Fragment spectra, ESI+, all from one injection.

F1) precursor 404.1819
{70.0288, 6.8}(C3H4NO+) {72.0808, 22.1}(C4H10N+) {81.0699, 7.5}(C6H9+) {95.0856, 8.6}(C7H11+) {107.0856, 7.1}(C8H11+)
{109.1011, 5.2}(C8H13+) {119.0855, 5.4}(C9H11+) {120.0808, 6.9}(C8H10N+) {144.1020, 5.6}(C7H14NO2+) {172.0757, 43.7}(C11H10NO+)
{189.1026, 22.2}(C11H13N2O+) {200.0709, 7.0}(C12H10NO2+) {211.1085, 6.5}(C10H15N2O3+) {217.0974, 53.3}(C12H13N2O2+) {223.0960, 6.0}(C12H15O4+)
{226.1232, 10.7}(C15H16NO+) {231.1140, 6.4} {245.0922, 22.7}(C13H13N2O3+) {259.1080, 100.0}(C14H15N2O3+) {260.1108, 9.5}
{261.0772, 21.2} {262.0823, 8.2} {263.0921, 6.6}(C14H15O5+) {287.1026, 15.1}(C15H15N2O4+) {289.0721, 40.0}
{290.0765, 16.6} {306.0984, 5.2}(C15H16NO6+) {316.1651, 9.3}(C17H22N3O3+) {318.0746, 10.6} {319.0796, 5.4}
{334.0937, 39.1} {335.0991, 23.6} {336.1044, 6.4} {358.1759, 84.1}(C19H24N3O4+) {359.1797, 13.4}
{363.2168, 5.7}
Annotation: Likely formula C20H25N3O6 ([M+H]+, ion C20H26N3O6+). Eluted at 241 s.

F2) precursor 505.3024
{71.0483, 5.3}(C4H7O+) {85.0638, 2.3} {86.0954, 3.0} {100.1121, 7.2}(C6H14N+) {111.0793, 3.1}
{123.0792, 2.2} {140.0705, 6.1}(C7H10NO2+) {162.0528, 2.9} {179.0793, 7.3}(C7H12N2NaO2+) {180.0632, 15.0}(C7H11NNaO3+)
{223.0963, 6.3} {224.1643, 2.5} {240.9656, 2.0} {247.1418, 3.2} {293.1473, 89.4}(C13H22N2NaO4+)
{294.1507, 6.9} {304.1632, 20.6}(C14H23N3NaO3+) {305.1649, 2.3} {318.0393, 2.4} {358.2465, 18.6}(C19H33N3NaO2+)
{378.0613, 3.8} {402.2362, 100.0}(C20H33N3NaO4+) {403.2395, 11.4} {406.2465, 2.2} {420.2469, 27.1}(C20H35N3NaO5+)
{421.2504, 2.4} {441.2635, 7.8} {468.2636, 4.0} {469.2650, 5.1} {486.2737, 6.9}
{487.2813, 6.1} {505.3028, 53.4}(C24H42N4NaO6+ precursor)
Annotation: Likely formula C24H42N4O6 ([M+Na]+, ion C24H42N4NaO6+). Eluted at 241 s.
Ranked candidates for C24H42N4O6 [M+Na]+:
  13% CCC(C)C(NC(=O)C1CCCN1C(C)=O)C(=O)N(C)C(C(=O)N(C)C(C)C(=O)O)C(C)CC (in silico)
  87% other

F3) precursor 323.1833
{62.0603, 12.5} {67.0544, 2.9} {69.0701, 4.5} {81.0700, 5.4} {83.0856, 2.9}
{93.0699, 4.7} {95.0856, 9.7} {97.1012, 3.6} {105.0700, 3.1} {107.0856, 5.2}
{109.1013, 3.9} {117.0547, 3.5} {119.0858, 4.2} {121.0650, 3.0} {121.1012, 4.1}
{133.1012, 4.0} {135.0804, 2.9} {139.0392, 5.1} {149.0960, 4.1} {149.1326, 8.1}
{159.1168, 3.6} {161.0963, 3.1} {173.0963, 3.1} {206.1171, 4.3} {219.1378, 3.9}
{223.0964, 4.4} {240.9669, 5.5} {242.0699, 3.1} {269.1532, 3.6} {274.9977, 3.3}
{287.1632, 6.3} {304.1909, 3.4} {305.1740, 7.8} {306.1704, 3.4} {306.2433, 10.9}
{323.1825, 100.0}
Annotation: Mass differences fit H2O to 305.1740, 2 H2O to 287.1632. By mass alone: 159.1168 C12H15+, 149.1326 C11H17+, 149.0960 C10H13O+, 135.0804 C9H11O+, 133.1012 C10H13+, 121.0650 C8H9O+, 119.0858 C9H11+, 117.0547 C5H9O3+, 109.1013 C8H13+, 107.0856 C8H11+, 105.0700 C8H9+, 97.1012 C7H13+, 95.0856 C7H11+, 93.0699 C7H9+, 83.0856 C6H11+, 81.0700 C6H9+, 69.0701 C5H9+, 67.0544 C5H7+, 62.0603 C2H8NO+. Eluted at 241 s.

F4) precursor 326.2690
{62.0603, 5.0}(C2H8NO+) {81.0700, 2.7} {93.0700, 2.7} {95.0856, 4.8}(C7H11+) {105.0700, 2.1}
{107.0856, 2.6} {121.1012, 2.1} {131.0856, 2.0} {149.0962, 2.4} {197.0811, 3.0}
{208.0064, 4.8} {217.0860, 2.1} {221.1172, 3.2} {231.1014, 2.3} {264.0691, 2.8}
{273.1848, 2.9} {276.2321, 3.0} {285.0711, 2.3} {291.1953, 4.3} {308.2584, 100.0}(C19H34NO2+)
{309.2613, 11.2} {326.2689, 48.4}(C19H36NO3+ precursor)
Annotation: Likely formula C19H35NO3 ([M+H]+, ion C19H36NO3+). Eluted at 242 s.

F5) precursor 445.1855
{67.0543, 2.6} {69.0702, 2.2} {81.0699, 3.4} {85.0648, 7.6}(C5H9O+) {86.0965, 2.3}
{93.0699, 2.9} {95.0491, 2.2} {95.0856, 3.3} {97.0647, 2.1} {102.0914, 5.6}
{107.0856, 3.4} {109.0648, 3.4} {111.0441, 5.3}(C6H7O2+) {111.0804, 2.1} {113.0597, 4.9}(C6H9O2+)
{119.0855, 2.6} {121.0647, 2.5} {121.1013, 2.1} {123.0803, 4.0}(C8H11O+) {125.0961, 2.6}
{133.1012, 2.0} {145.1013, 2.3} {165.0915, 2.9} {181.0860, 27.8}(C10H13O3+) {223.0965, 100.0}(C12H15O4+)
{224.1000, 9.1} {267.1749, 4.4}(C19H23O+) {283.1687, 2.1} {285.1847, 5.0}(C19H25O2+) {297.2213, 2.0}
{390.0715, 3.1} {391.2621, 2.6} {408.2610, 8.8} {409.2726, 6.5} {426.2715, 8.0}
{427.2832, 13.0}
Annotation: Ion formula probably C24H29O8+. Eluted at 243 s.

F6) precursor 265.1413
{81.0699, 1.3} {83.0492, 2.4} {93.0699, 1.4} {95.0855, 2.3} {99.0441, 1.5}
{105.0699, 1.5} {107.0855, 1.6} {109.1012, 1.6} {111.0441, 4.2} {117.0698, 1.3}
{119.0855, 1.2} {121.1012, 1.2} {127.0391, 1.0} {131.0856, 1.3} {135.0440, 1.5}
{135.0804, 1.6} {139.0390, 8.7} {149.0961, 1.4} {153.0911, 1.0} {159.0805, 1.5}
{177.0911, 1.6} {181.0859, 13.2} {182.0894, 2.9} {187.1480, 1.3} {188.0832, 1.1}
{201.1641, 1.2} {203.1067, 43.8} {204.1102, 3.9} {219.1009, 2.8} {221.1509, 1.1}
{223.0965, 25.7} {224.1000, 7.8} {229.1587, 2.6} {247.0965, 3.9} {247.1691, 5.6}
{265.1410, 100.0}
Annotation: Composition C13H22NaO4+; not identified further. This ion alone may not settle the call. Eluted at 243 s.

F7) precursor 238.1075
{55.0545, 8.8}(C4H7+) {83.0491, 5.1}(C5H7O+) {101.0597, 13.3}(C5H9O2+) {110.0601, 2.2} {138.0549, 100.0}(C7H8NO2+)
{139.0584, 3.5} {150.0913, 12.3}(C9H12NO+) {153.0910, 3.9} {178.0862, 14.9}(C10H12NO2+) {181.0859, 2.4}
{198.1125, 41.6} {238.1073, 68.9}(C12H16NO4+ precursor)
Annotation: Likely formula C12H16NO4 ([M]+, ion C12H16NO4+). Eluted at 244 s.
Ranked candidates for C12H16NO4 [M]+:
  12% COC(=O)c1ccc[n+](CCCCC(=O)O)c1 (in silico)
  88% other

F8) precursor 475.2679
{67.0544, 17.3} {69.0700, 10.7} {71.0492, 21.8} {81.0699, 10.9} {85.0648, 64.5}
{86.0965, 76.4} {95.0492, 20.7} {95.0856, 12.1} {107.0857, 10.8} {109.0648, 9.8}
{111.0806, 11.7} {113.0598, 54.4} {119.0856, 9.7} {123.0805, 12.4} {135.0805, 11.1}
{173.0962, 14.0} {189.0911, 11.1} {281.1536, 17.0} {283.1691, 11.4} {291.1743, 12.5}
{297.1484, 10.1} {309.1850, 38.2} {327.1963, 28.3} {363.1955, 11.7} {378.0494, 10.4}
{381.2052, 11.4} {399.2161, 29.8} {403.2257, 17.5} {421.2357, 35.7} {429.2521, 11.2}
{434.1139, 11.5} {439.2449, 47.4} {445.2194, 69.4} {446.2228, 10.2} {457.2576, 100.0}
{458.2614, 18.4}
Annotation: Mass differences fit H2O to 457.2576, 3 H2O to 421.2357. By mass alone: 135.0805 C9H11O+, 123.0805 C8H11O+, 119.0856 C9H11+, 113.0598 C6H9O2+, 111.0806 C7H11O+, 109.0648 C7H9O+, 107.0857 C8H11+, 95.0856 C7H11+, 95.0492 C6H7O+, 86.0965 C5H12N+, 85.0648 C5H9O+, 81.0699 C6H9+, 71.0492 C4H7O+, 69.0700 C5H9+, 67.0544 C5H7+. Eluted at 244 s.

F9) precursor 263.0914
{67.0544, 2.3} {81.0699, 2.7} {83.0491, 5.8}(C5H7O+) {93.0699, 3.5} {95.0856, 4.2}(C7H11+)
{99.0441, 3.0} {105.0699, 2.6} {107.0856, 4.0}(C8H11+) {109.1013, 4.2} {111.0441, 5.9}(C6H7O2+)
{117.0698, 4.0}(C9H9+) {119.0856, 2.6} {123.0805, 2.3} {127.0391, 3.9} {131.0856, 2.9}
{135.0441, 3.8} {135.0804, 4.2}(C9H11O+) {139.0390, 20.2}(C7H7O3+) {149.0961, 2.4} {159.0807, 2.3}
{177.0911, 3.8} {178.0860, 5.3} {181.0859, 18.8}(C10H13O3+) {182.0893, 3.0} {187.1482, 3.1}
{188.0831, 2.9} {201.1639, 2.4} {203.1067, 100.0} {204.1101, 8.8} {205.0858, 2.4}
{219.0998, 3.4} {223.0965, 33.4} {224.1001, 8.0} {229.1585, 7.6} {247.0966, 8.1}
{247.1693, 16.5}
Annotation: Ion formula probably C14H15O5+. Eluted at 245 s.

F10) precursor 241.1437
{67.0544, 11.8}(C5H7+) {69.0700, 5.7}(C5H9+) {71.0492, 4.8}(C4H7O+) {79.0543, 10.4}(C6H7+) {81.0700, 13.3}(C6H9+)
{86.0965, 7.9} {93.0700, 8.1}(C7H9+) {95.0856, 10.3}(C7H11+) {97.1012, 4.6}(C7H13+) {99.0442, 12.5}(C5H7O2+)
{100.1122, 17.1} {107.0856, 51.6}(C8H11+) {113.0598, 11.7}(C6H9O2+) {119.0856, 6.9}(C9H11+) {121.1013, 5.1}
{123.0805, 3.9} {125.0962, 16.0}(C8H13O+) {135.0807, 5.1}(C9H11O+) {135.1170, 12.9}(C10H15+) {145.1014, 5.9}(C11H13+)
{153.0911, 5.3}(C9H13O2+) {154.0945, 9.6} {163.1118, 24.3}(C11H15O+) {165.0911, 6.2}(C10H13O2+) {181.0862, 3.9}
{181.1225, 15.2}(C11H17O2+) {182.0897, 5.8} {184.0732, 5.8} {185.1173, 3.8} {198.1127, 21.7}
{199.1160, 100.0} {200.1179, 20.2} {205.1224, 4.2}(C13H17O2+) {213.1962, 9.4} {223.1325, 12.6}(C13H19O3+)
{226.9514, 4.1}
Annotation: Composition C13H21O4+; not identified further. Eluted at 248 s.

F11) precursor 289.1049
{81.0700, 0.7} {86.0965, 0.8} {93.0700, 1.2} {95.0855, 0.9} {107.0856, 0.6}
{113.0598, 1.2} {119.0855, 0.7} {135.1170, 1.8}(C10H15+) {159.0803, 0.6} {193.1220, 1.1}
{229.1334, 0.6} {235.1316, 0.7} {245.1149, 30.4}(C13H18NaO3+) {246.1184, 2.5} {247.0948, 0.6}
{271.0602, 2.0} {271.1693, 1.6} {286.1414, 0.8} {289.1046, 100.0}(C14H18NaO5+ precursor)
Annotation: Likely formula C14H18O5 ([M+Na]+, ion C14H18NaO5+). Eluted at 248 s.

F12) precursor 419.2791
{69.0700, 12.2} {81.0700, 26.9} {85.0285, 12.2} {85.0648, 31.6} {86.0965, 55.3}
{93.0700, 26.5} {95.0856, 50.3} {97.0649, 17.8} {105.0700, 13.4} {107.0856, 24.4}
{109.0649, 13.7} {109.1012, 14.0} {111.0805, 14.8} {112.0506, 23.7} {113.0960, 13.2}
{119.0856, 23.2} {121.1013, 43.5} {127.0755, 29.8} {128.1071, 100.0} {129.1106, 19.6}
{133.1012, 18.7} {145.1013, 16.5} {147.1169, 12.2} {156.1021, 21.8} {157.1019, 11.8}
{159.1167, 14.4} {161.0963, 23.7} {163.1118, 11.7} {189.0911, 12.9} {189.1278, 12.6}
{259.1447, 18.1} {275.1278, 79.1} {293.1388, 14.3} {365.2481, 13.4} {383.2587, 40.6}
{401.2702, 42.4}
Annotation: Mass differences fit 2 H2O to 383.2587, 3 H2O to 365.2481. By mass alone: 163.1118 C11H15O+, 159.1167 C12H15+, 156.1021 C8H14NO2+, 147.1169 C11H15+, 145.1013 C11H13+, 133.1012 C10H13+, 128.1071 C7H14NO+, 127.0755 C7H11O2+, 119.0856 C9H11+, 113.0960 C7H13O+, 112.0506 C4H6N3O+, 111.0805 C7H11O+, 109.1012 C8H13+, 109.0649 C7H9O+, 107.0856 C8H11+, 105.0700 C8H9+, 97.0649 C6H9O+, 95.0856 C7H11+, 93.0700 C7H9+, 86.0965 C5H12N+, 85.0648 C5H9O+, 85.0285 C4H5O2+, 81.0700 C6H9+, 69.0700 C5H9+. Eluted at 253 s.

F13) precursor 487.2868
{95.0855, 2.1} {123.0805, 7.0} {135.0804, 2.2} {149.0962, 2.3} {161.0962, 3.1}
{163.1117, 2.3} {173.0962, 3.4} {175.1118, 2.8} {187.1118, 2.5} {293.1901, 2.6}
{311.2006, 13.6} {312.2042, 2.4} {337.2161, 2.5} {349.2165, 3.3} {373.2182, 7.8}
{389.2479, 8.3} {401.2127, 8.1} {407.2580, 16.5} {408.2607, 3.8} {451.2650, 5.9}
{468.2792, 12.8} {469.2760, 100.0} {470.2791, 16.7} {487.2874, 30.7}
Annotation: Mass differences fit H2O to 469.2760. By mass alone: 123.0805 C8H11O+. Eluted at 253 s.

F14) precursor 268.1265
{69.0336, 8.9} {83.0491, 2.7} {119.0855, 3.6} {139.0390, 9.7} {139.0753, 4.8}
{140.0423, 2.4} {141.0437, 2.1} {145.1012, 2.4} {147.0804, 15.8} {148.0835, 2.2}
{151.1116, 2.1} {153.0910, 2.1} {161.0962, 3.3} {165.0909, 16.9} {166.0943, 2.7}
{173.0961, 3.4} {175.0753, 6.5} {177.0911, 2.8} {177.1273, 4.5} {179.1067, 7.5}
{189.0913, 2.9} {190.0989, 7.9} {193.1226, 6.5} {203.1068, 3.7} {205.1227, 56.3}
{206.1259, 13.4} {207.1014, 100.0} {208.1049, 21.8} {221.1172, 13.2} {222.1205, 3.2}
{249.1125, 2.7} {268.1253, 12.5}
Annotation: By mass alone: 69.0336 C4H5O+. Eluted at 255 s.

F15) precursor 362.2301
{81.0700, 1.5}(C6H9+) {93.0701, 0.9}(C7H9+) {95.0493, 0.9}(C6H7O+) {95.0856, 1.3}(C7H11+) {97.0649, 1.3}(C6H9O+)
{99.0804, 0.8}(C6H11O+) {101.0345, 1.3} {107.0857, 0.9}(C8H11+) {109.0648, 1.1}(C7H9O+) {109.1014, 1.0}(C8H13+)
{119.0855, 1.1}(C9H11+) {120.0809, 2.3}(C8H10N+) {121.1012, 0.8} {123.0440, 1.1}(C7H7O2+) {133.1013, 0.9}(C10H13+)
{145.1012, 1.0}(C11H13+) {161.0963, 1.2}(C11H13O+) {166.0862, 1.1}(C9H12NO2+) {169.0977, 1.2} {178.0837, 1.0}(C8H13NNaO2+)
{187.0756, 2.0}(C12H11O2+) {189.0911, 1.2}(C12H13O2+) {191.0815, 1.7} {217.1209, 1.0}(C12H18NaO2+) {259.1446, 2.0}
{276.1571, 17.8}(C14H23NNaO3+) {277.1623, 1.4} {278.1730, 2.3}(C14H25NNaO3+) {326.0484, 0.8} {327.1950, 0.9}
{339.0517, 1.6} {343.1894, 0.8} {344.0592, 2.2} {344.2235, 1.9} {345.2060, 1.7}
{362.2304, 100.0}(C19H33NNaO4+ precursor)
Annotation: Likely formula C19H33NO4 ([M+Na]+, ion C19H33NNaO4+). A better scan would help confirm this. Eluted at 257 s.

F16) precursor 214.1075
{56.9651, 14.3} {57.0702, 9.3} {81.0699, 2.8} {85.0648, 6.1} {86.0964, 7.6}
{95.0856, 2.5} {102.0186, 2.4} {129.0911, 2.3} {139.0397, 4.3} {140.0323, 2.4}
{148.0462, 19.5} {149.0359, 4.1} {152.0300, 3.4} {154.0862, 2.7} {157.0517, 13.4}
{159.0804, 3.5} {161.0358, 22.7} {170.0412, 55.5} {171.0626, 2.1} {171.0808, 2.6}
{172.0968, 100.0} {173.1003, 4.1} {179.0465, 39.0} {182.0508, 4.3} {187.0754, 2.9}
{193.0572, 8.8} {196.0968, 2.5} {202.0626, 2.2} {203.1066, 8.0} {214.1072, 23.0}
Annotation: Likely formula C10H15NO4 ([M+H]+, ion C10H16NO4+). Some main peaks are unassigned, so the spectrum may be mixed. Eluted at 257 s.

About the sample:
Source: Alternaria
Acquired on: Q Exactive
Study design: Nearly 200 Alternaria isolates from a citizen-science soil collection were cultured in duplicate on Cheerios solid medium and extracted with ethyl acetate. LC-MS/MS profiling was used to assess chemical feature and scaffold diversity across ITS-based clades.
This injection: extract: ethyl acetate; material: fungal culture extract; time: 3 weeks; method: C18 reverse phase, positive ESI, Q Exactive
Dataset: Chemical and Genetic Fungal Diversity
Keywords: LCMS, ALTERNARIA
